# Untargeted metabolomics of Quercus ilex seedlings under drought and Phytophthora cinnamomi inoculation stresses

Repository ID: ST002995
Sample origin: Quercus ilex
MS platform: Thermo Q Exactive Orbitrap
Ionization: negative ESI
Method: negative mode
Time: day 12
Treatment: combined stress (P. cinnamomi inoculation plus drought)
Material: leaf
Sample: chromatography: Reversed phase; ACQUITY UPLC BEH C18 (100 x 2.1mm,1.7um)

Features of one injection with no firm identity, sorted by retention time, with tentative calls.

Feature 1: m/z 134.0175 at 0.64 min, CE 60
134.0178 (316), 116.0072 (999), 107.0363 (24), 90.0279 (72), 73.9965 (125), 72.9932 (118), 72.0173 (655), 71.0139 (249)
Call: Composition C4H5O5-; not identified further. What was isolated is the M+1 isotope of that ion.

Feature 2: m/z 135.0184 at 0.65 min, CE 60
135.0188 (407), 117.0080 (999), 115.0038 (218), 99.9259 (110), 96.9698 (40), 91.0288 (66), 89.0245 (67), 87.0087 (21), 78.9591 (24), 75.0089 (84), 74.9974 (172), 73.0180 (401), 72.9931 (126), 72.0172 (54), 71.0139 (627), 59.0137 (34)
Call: Neutral losses: H2O to 117.0080, C2H4O2 to 74.9974. Fragments with one fitting formula: 89.0245 C3H5O3-, 75.0089 C2H3O3-, 72.9931 C2HO3-, 71.0139 C3H3O2-.

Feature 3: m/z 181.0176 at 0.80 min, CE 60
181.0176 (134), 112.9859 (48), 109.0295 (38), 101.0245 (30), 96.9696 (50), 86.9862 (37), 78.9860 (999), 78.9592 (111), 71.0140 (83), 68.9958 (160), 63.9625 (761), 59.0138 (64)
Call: Tentative composition C5H9O5S-.
Annotated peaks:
  59.0138: C2H3O2-
  71.0140: C3H3O2-
  78.9860: CH3O2S-
  181.0176: precursor
